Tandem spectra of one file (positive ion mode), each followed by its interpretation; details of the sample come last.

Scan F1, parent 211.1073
[209.085,8]|[195.114,10]|[194.095,8]|[188.924,11]|[166.100,8]|[166.061,11]|[164.070,15] <C9H10NO2+ (CH5NO lost)>|[162.063,9]|[150.051,9]|[149.109,8]|[139.050,51] <C6H7N2O2+ (C4H8O lost)>|[137.046,31]|[134.100,10]|[133.065,8] <C9H9O+ (CH6N2O2 lost)>|[125.070,52] <C6H9N2O+ (C4H6O2 lost)>|[122.041,10]|[121.077,13]|[121.040,100] <C6H5N2O+ (C4H10O2 lost)>|[120.047,11]|[110.061,27] <C6H8NO+>|[98.058,8] <C5H8NO+>|[93.046,22]
Call: Ion C10H15N2O3+, likely [M+H]+ of C10H14N2O3; structure open. This scan alone may not settle the call. Observed at 25 s.
Chance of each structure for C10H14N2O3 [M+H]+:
  9% COCCCOC(=O)C=Cc1cnc[nH]1 (in silico)
  3% CC(O)C(C)OC(=O)C=Cc1cnc[nH]1 (in silico)
  88% none of these

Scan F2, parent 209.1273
[209.127,5] <C11H17N2O2+ precursor>|[194.051,2]|[192.122,5]|[191.117,21] <C11H15N2O+ (H2O lost)>|[190.050,2]|[163.123,8] <C10H15N2+ (CH2O2 lost)>|[162.056,4]|[150.110,17]|[149.107,100] <C9H13N2+ (C2H4O2 lost)>|[148.074,2]|[138.047,7]|[137.083,3]|[137.047,43]|[135.036,2]|[128.056,2]|[121.075,2]|[119.036,5]|[117.057,3]|[110.033,6]|[107.056,2]|[92.057,2]|[92.021,2]
Call: Tentative composition C11H17N2O2+. Observed at 37 s.

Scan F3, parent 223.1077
[178.097,6]|[176.087,6]|[176.069,7] <C10H10NO2+ (CH5NO lost)>|[167.061,6]|[165.101,9] <C9H13N2O+ (C2H2O2 lost)>|[155.973,6]|[150.110,7]|[148.074,9] <C9H10NO+ (C2H5NO2 lost)>|[146.059,5] <C9H8NO+ (C2H7NO2 lost)>|[143.054,8]|[137.065,5]|[135.045,6]|[126.054,22] <C6H8NO2+ (C5H7NO lost)>|[121.082,24]|[120.079,100] <C8H10N+>|[120.030,5]|[115.055,7]|[115.041,6]|[108.082,8]|[107.108,6]|[107.012,6]|[89.039,6] <C7H5+>
Call: Tentative composition C11H15N2O3+. Observed at 48 s.

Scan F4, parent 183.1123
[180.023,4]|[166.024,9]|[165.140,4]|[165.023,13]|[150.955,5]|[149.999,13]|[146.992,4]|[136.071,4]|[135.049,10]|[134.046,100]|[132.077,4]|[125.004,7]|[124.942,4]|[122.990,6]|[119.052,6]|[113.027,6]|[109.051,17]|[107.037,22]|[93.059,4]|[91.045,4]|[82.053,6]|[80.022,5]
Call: Candidate ion formulas, none certain: C9H15N2O2+, score 0.16. Observed at 48 s.

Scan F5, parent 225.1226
[222.100,6]|[195.053,10]|[183.033,6]|[180.108,7]|[178.047,14]|[166.041,6]|[161.107,7] <C10H13N2+ (CH2O2 + H2O lost)>|[159.025,7]|[158.995,6]|[149.043,7]|[149.018,6]|[144.043,7] <C9H6NO+ (C2H11NO2 lost)>|[140.964,6]|[134.095,100] <C9H12N+ (C2H5NO3 lost)>|[127.003,9]|[126.055,16] <C6H8NO2+ (C5H9NO lost)>|[122.097,7] <C8H12N+>|[120.976,6]|[120.092,6]|[118.066,16]|[105.068,6] <C8H9+>|[103.052,6] <C8H7+>
Call: Tentative composition C11H17N2O3+. Observed at 68 s.

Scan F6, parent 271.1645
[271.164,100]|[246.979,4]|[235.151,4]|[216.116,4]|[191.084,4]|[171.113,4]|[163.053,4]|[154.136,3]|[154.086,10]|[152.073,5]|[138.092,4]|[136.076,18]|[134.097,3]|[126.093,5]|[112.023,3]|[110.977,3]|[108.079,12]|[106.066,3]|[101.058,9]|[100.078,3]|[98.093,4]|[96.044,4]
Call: Tentative composition C13H23N2O4+. This scan alone may not settle the call. Observed at 100 s.

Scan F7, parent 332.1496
[300.032,6]|[269.025,6]|[243.031,11]|[242.050,6]|[234.124,6]|[215.084,7] <C17H11+>|[211.075,7] <C14H11O2+>|[210.078,6]|[195.117,7] <C15H15+>|[188.066,12]|[184.101,9]|[171.964,6]|[158.102,6]|[158.054,6]|[149.096,8] <C10H13O+>|[149.060,100] <C9H9O2+>|[145.962,7]|[137.045,7] <C4H9O5+>|[134.043,6] <C4H8NO4+>|[115.085,7]|[105.032,24] <C7H5O+>|[103.056,8]
Call: Tentative composition C18H22NO5+. This scan alone may not settle the call. Observed at 105 s.

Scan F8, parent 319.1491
[303.124,9]|[302.126,20] <C14H16N5O3+ (NH3 lost)>|[284.113,13] <C14H14N5O2+ (H2O + NH3 lost)>|[277.128,100] <C13H17N4O3+ (CH2N2 lost)>|[260.118,8]|[259.119,54] <C13H15N4O2+ (CH4N2O lost)>|[257.112,10] <C12H13N6O+ (C2H6O2 lost)>|[249.093,8]|[243.152,9]|[233.136,15]|[231.079,26]|[214.088,9]|[210.035,10]|[203.122,10] <C6H15N6O2+>|[193.120,9]|[192.101,10] <C11H14NO2+>|[187.082,14] <C6H11N4O3+>|[170.096,8]|[160.072,8] <C5H10N3O3+>|[145.073,8] <C9H9N2+>|[130.068,10]|[103.053,8] <C8H7+>
Call: Tentative composition C14H19N6O3+. This scan alone may not settle the call. Observed at 120 s.

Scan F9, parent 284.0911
[284.089,11] <C16H14NO4+ precursor>|[240.090,4]|[239.089,19]|[238.087,100] <C15H12NO2+ (CH2O2 lost)>|[220.077,2]|[219.167,2]|[219.148,3]|[210.091,7] <C14H12NO+ (C2H2O3 lost)>|[187.085,4]|[178.047,4]|[177.143,4]|[177.070,3]|[167.073,3]|[161.037,3]|[160.041,8]|[142.028,3]|[141.997,2]|[135.041,2]|[131.070,2]|[120.081,2]|[112.112,2]|[84.083,3]
Call: Ion C16H14NO4+, likely [M+H]+ of C16H13NO4; structure open. Observed at 129 s.

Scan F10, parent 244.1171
[183.101,4] <C10H15O3+ (CH3NO2 lost)>|[182.081,7] <C9H12NO3+ (C2H6O2 lost)>|[181.098,5]|[180.101,57] <C10H14NO2+ (CH2O2 + H2O lost)>|[154.125,6]|[152.107,13] <C9H14NO+ (C2H4O4 lost)>|[139.096,20]|[138.090,100] <C8H12NO+>|[134.097,40] <C9H12N+>|[132.084,6]|[124.112,9] <C8H14N+>|[124.076,6] <C7H10NO+>|[122.058,6] <C7H8NO+>|[120.079,8] <C8H10N+>|[112.071,9]|[111.095,5]|[111.045,16] <C6H7O2+>|[110.094,6]|[110.060,6] <C6H8NO+>|[103.054,7] <C8H7+>|[99.045,7] <C5H7O2+>|[96.043,11] <C5H6NO+>
Call: Ion C11H18NO5+, likely [M+H]+ of C11H17NO5; structure open. Observed at 136 s.

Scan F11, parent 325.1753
[325.175,100] <C16H25N2O5+ precursor>|[308.168,1]|[307.165,9] <C16H23N2O4+ (H2O lost)>|[227.129,1]|[226.127,4]|[225.123,44] <C11H17N2O3+>|[209.116,1]|[208.116,5]|[207.112,34] <C11H15N2O2+>|[190.106,1]|[189.103,2]|[183.066,1]|[179.118,1]|[165.099,1]|[163.087,3] <C9H11N2O+>|[151.085,1]|[127.057,1]|[126.055,10] <C6H8NO2+>|[125.070,5] <C6H9N2O+>|[124.062,3]|[120.043,1]|[101.060,2]
Call: Ion C16H25N2O5+, likely [M+H]+ of C16H24N2O5; structure open. This scan alone may not settle the call. Observed at 161 s.

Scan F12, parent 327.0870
[327.086,4] <C11H15N6O4S+ precursor>|[325.174,7]|[282.107,4]|[253.090,5] <C10H13N4O4+ (CH2N2S lost)>|[235.073,5]|[226.125,3]|[225.121,10]|[209.028,9] <C7H5N4O4+>|[208.028,100] <C7H6N5OS+>|[207.110,7]|[193.005,4]|[183.051,8]|[182.049,91] <C6H8N5S+>|[178.035,4] <C6H4N5O2+>|[167.092,4]|[167.027,5] <C7H7N2OS+>|[165.023,11]|[152.072,4]|[134.046,31]|[120.076,4] <C3H10N3O2+>|[107.034,3]|[105.035,4]
Call: Ion C11H15N6O4S+, likely [M+H]+ of C11H14N6O4S; structure open. Observed at 164 s.
Chance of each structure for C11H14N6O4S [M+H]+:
  50% CSc1nc(NC(=O)NC(C(=O)O)C(C)O)c2[nH]cnc2n1
  50% none of these

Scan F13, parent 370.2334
[370.234,100] <C18H32N3O5+ precursor>|[337.189,4]|[326.218,4]|[325.229,9]|[324.227,44] <C17H30N3O3+ (CH2O2 lost)>|[307.215,4]|[297.222,5]|[296.217,5]|[293.094,5]|[223.115,4]|[217.073,4]|[213.138,4]|[211.182,7]|[204.119,4]|[157.078,5]|[156.075,32] <C6H10N3O2+>|[155.088,4]|[111.075,7]|[111.059,4]|[110.070,57] <C5H8N3+>|[95.057,6]|[83.061,6] <C4H7N2+>
Call: Tentative composition C18H32N3O5+. This scan alone may not settle the call. Observed at 171 s.

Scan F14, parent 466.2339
[466.234,47] <C26H32N3O5+ precursor>|[449.209,25] <C26H29N2O5+ (NH3 lost)>|[395.153,10] <C22H23N2O5+ (C4H9N lost)>|[380.134,10]|[379.138,17]|[378.129,100] <C22H20NO5+ (C4H12N2 lost)>|[322.074,25]|[321.076,96] <C19H13O5+>|[316.126,9] <C16H18N3O4+>|[293.086,14]|[252.094,8] <C11H14N3O4+>|[243.135,8] <C16H19O2+>|[197.045,8]|[194.092,9] <C9H12N3O2+>|[183.047,9]|[179.082,8] <C9H11N2O2+>|[170.050,9]|[162.055,8] <C9H8NO2+>|[136.074,9] <C8H10NO+>|[110.071,9] <C5H8N3+>|[86.097,11] <C5H12N+>|[84.080,10] <C5H10N+>
Call: Ion C26H32N3O5+, likely [M+H]+ of C26H31N3O5; structure open. This scan alone may not settle the call. Observed at 174 s.
Chance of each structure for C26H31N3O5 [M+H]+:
  15% COc1cc2ccc1Oc1cc(ccc1O)C=CC(=O)NCCCCNCCCNC(=O)C=C2
  13% COc1cc2ccc1C=CC(=O)NCCCCNCCCNC(=O)C=Cc1ccc(O)c(c1)O2
  72% none of these

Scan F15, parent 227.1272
[211.131,12]|[163.110,42] <C11H15O+ (CH2O2 + H2O lost)>|[151.118,9]|[149.097,36]|[145.100,33] <C11H13+ (CH6O4 lost)>|[135.120,31]|[131.088,18]|[130.078,9]|[122.103,16]|[121.100,100] <C9H13+>|[121.065,11] <C8H9O+>|[119.086,29] <C9H11+>|[117.068,26] <C9H9+>|[116.062,12]|[115.053,9] <C9H7+>|[107.086,44] <C8H11+>|[105.066,12]|[105.033,10] <C7H5O+>|[93.070,40] <C7H9+>|[92.056,10]|[91.054,32] <C7H7+>|[81.069,11] <C6H9+>
Call: Ion C12H19O4+, likely [M+H]+ of C12H18O4; structure open. Observed at 175 s.
Chance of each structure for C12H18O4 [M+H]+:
  15% 12-hydroxyjasmonic acid, O=C(O)CC1CCC(=O)C1CC=CCCO
  10% 5-[4-(5-oxooxolan-2-yl)butyl]oxolan-2-one, O=C1CCC(CCCCC2CCC(=O)O2)O1
  3% 3-(2-oxo-1-oxaspiro[4.5]decan-4-yl)propanoic acid, O=C(O)CCC1CC(=O)OC12CCCCC2
  72% none of these

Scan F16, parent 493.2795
[493.280,100] <C28H37N4O4+ precursor>|[464.257,10]|[451.185,8]|[420.190,7] <C24H26N3O4+ (C4H11N lost)>|[365.181,8] <C22H25N2O3+>|[304.020,6]|[303.108,6]|[269.082,6] <C17H9N4+>|[266.091,13]|[265.086,67] <C17H13O3+>|[263.097,7]|[261.160,7]|[251.069,20] <C16H11O3+>|[229.201,23] <C11H25N4O+>|[215.063,7]|[214.191,10] <C11H24N3O+>|[186.116,6]|[155.114,8]|[129.100,7] <C6H13N2O+>|[120.083,14]|[119.050,9] <C8H7O+>|[102.056,6] <C4H8NO2+>
Call: [M+H]+ of C28H36N4O4; a weak lead is O=C1C2c3cc(ccc3OC2c2ccc(O)cc2)C2CC(O)=NCCCN1CCCCNCCCN2 or something close to it. This scan alone may not settle the call. Observed at 179 s.
Chance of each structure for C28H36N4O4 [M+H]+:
  28% O=C1C2c3cc(ccc3OC2c2ccc(O)cc2)C2CC(O)=NCCCN1CCCCNCCCN2
  10% O=C1CC2NCCCNCCCCN(CCCN1)C(=O)C=Cc1ccc(O)c(c1)Oc1ccc2cc1
  9% O=C1CC2NCCCNCCCCN(CCCN1)C(=O)C1c3c(cccc32)OC1c1ccc(O)cc1
  5% O=C1CC2NCCCCNCCCN(CCCN1)C(=O)C1c3cc2ccc3OC1c1ccc(O)cc1
  48% none of these

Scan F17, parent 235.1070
[217.095,18] <C12H13N2O2+ (H2O lost)>|[192.085,11]|[191.080,100] <C10H11N2O2+ (C2H4O lost)>|[189.101,17] <C11H13N2O+ (CH2O2 lost)>|[174.073,9]|[173.069,49] <C10H9N2O+ (C2H6O2 lost)>|[163.096,4]|[161.111,11]|[148.099,14]|[147.093,47]|[146.088,8]|[145.075,31] <C9H9N2+ (C3H6O3 lost)>|[144.045,5]|[132.067,6]|[123.025,5]|[120.079,14] <C8H10N+>|[119.070,4]|[118.067,22]|[117.060,7]|[116.049,9] <C8H6N+>|[104.057,4]|[90.043,4]
Call: Tentatively 4-(2-hydroxyethyl)-6,7-dimethyl-1H-quinoxaline-2,3-dione, Cc1cc2[nH]c(=O)c(=O)n(CCO)c2cc1C (C12H14N2O3, [M+H]+). Observed at 188 s.
Chance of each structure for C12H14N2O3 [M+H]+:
  55% 4-(2-hydroxyethyl)-6,7-dimethyl-1H-quinoxaline-2,3-dione, Cc1cc2[nH]c(=O)c(=O)n(CCO)c2cc1C
  45% none of these

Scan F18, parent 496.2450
[496.246,100] <C27H34N3O6+ precursor>|[478.226,16] <C27H32N3O5+ (H2O lost)>|[452.289,12]|[409.153,25]|[408.143,82] <C23H22NO6+ (C4H12N2 lost)>|[407.179,11] <C25H27O5+ (C2H7N3O lost)>|[351.087,20] <C20H15O6+>|[332.047,12]|[325.101,29] <C19H17O5+>|[293.078,11]|[268.068,17] <C14H10N3O3+>|[263.137,15] <C14H19N2O3+>|[259.125,12] <C11H19N2O5+>|[246.088,11]|[232.095,11] <C13H14NO3+>|[185.092,14] <C8H13N2O3+>|[175.039,19] <C10H7O3+>|[159.084,11]|[149.065,16]|[143.118,13] <C7H15N2O+>|[120.080,15] <C8H10N+>|[114.076,11]
Call: Ion C27H34N3O6+, likely [M+H]+ of C27H33N3O6; structure open. This scan alone may not settle the call. Observed at 197 s.
Chance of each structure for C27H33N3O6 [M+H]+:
  6% COc1ccc2cc1Oc1cc(cc(OC)c1O)C=CC(=O)NCCCCNCCCNC(=O)C=C2
  4% COc1cc2ccc1Oc1cc(cc(OC)c1O)C=CC(=O)NCCCCNCCCNC(=O)C=C2 (in silico)
  3% COc1c2ccc(c1OC)Oc1cc(ccc1O)C=CC(=O)NCCCNCCCCNC(=O)C=C2
  87% none of these

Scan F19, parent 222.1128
[210.107,4]|[210.016,5]|[193.007,5]|[182.997,7]|[179.038,22]|[178.112,4]|[178.030,19]|[167.001,5]|[161.078,4]|[160.082,5]|[151.004,4]|[140.951,5]|[135.054,4]|[133.090,5]|[132.081,9] <C9H10N+ (C3H6O3 lost)>|[123.054,5]|[121.087,5]|[120.080,100] <C8H10N+>|[93.067,4]|[93.001,5]|[90.043,6]
Call: Ion C12H16NO3+, likely [M+H]+ of C12H15NO3; structure open. This scan alone may not settle the call. Observed at 201 s.
Chance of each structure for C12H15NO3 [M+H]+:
  19% 3-phenyl-2-(propanoylamino)propanoic acid, CCC(=O)NC(Cc1ccccc1)C(=O)O
  81% none of these

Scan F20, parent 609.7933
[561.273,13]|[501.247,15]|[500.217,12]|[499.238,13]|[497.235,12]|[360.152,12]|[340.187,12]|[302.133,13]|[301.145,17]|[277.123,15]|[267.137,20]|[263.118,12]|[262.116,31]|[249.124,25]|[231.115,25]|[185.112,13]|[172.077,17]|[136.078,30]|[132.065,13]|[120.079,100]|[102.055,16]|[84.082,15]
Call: By mass alone: 102.055 C4H8NO2+, 84.082 C5H10N+. Observed at 206 s.

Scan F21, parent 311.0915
[296.091,7]|[268.100,9]|[267.113,7]|[265.085,9] <C17H13O3+ (CH2O2 lost)>|[264.076,7]|[263.172,8]|[248.078,23]|[247.074,100] <C17H11O2+ (CH2O2 + H2O lost)>|[239.096,12]|[237.093,9]|[220.078,6]|[219.083,24]|[210.112,9]|[210.066,6]|[209.101,6]|[203.080,7]|[191.086,11] <C15H11+>|[174.053,19]|[161.048,6]|[145.064,14] <C10H9O+>|[108.085,11]|[107.050,9] <C7H7O+>
Call: Composition C18H15O5+; not identified further. This scan alone may not settle the call. Observed at 208 s.

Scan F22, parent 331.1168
[295.100,14]|[278.084,23]|[277.085,34] <C18H13O3+ (3 H2O lost)>|[271.094,75] <C16H15O4+ (C2H4O2 lost)>|[268.107,26]|[267.100,67] <C17H15O3+ (CH2O2 + H2O lost)>|[254.085,10]|[253.084,81] <C16H13O3+ (C2H6O3 lost)>|[249.088,78] <C17H13O2+ (CH6O4 lost)>|[239.106,14] <C16H15O2+ (C2H4O4 lost)>|[234.070,11]|[231.085,24] <C10H15O6+>|[226.093,35]|[225.090,100] <C15H13O2+>|[221.096,35] <C16H13O+>|[211.075,51] <C14H11O2+>|[210.066,21]|[208.039,11]|[149.059,27] <C9H9O2+>|[119.043,11]|[107.052,39]|[105.032,19] <C7H5O+>
Call: Tentative composition C18H19O6+. Observed at 221 s.
Chance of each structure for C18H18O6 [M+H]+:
  36% Deoxyfrenolicin, CCCC1OC(CC(=O)O)CC2=C1C(=O)c1c(O)cccc1C2=O
  64% none of these

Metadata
Organism or sample type: Mus musculus
MS platform: impact
Material: caecum tissue
Extract: methanol-water (1:1)
Method: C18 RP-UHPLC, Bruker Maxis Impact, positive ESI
Health: healthy
Dataset: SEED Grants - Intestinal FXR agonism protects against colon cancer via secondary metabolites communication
